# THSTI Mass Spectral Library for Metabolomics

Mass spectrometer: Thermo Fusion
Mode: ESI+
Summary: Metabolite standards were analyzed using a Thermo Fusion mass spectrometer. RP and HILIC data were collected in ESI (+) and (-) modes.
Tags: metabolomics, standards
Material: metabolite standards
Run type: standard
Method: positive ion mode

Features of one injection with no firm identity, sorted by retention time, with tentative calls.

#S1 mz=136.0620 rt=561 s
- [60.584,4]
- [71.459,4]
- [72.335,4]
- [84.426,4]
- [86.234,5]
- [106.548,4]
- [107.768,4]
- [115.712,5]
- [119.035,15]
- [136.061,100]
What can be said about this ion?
Composition C5H6N5+; not identified further. This scan alone may not settle the call.

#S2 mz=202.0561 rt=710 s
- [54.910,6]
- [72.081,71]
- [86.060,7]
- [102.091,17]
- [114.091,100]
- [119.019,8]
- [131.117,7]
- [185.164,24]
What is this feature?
No annotation.

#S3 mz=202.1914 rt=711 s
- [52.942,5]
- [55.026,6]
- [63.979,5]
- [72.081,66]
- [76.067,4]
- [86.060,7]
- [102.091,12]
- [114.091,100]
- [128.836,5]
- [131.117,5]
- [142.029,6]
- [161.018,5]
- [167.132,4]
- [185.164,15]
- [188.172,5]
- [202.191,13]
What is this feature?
[M+H]+ of C10H23N3O; best candidate, uncertain: N-[4-(4-aminobutylamino)butyl]acetamide, CC(=O)NCCCCNCCCCN. Likely class: Carboximidic acids and derivatives. (p = 0.68).
Fragment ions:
- m/z 72.081 C4H10N+ (loss of C6H14N2O)
- m/z 86.060 C4H8NO+ (loss of C6H16N2)
- m/z 102.091 C5H12NO+ (loss of C5H12N2)
- m/z 114.091 C6H12NO+ (loss of C4H12N2)
- m/z 131.117 C6H15N2O+ (loss of C4H9N)
- m/z 185.164 C10H21N2O+ (loss of NH3)
- m/z 202.191 precursor
Candidates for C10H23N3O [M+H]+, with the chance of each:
- N-[4-(4-aminobutylamino)butyl]acetamide, CC(=O)NCCCCNCCCCN 68%
- not listed 32%

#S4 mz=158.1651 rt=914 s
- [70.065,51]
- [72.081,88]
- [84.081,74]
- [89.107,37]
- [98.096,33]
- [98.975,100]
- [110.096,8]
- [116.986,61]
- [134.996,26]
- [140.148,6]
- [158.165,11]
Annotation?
Likely formula C8H19N3 ([M+H]+, ion C8H20N3+). (p = 0.91).
Fragment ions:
- m/z 70.065 C4H8N+ (loss of C4H12N2)
- m/z 72.081 C4H10N+ (loss of C4H10N2)
- m/z 84.081 C5H10N+ (loss of C3H10N2)
- m/z 89.107 C4H13N2+ (loss of C4H7N)
- m/z 98.096 C6H12N+ (loss of C2H8N2)
- m/z 158.165 precursor
Candidates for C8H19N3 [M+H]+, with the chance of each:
- N'-[3-(aziridin-1-yl)propyl]propane-1,3-diamine, NCCCNCCCN1CC1 20%
- NCC=CCNCCCCN (in silico) 12%
- not listed 68%
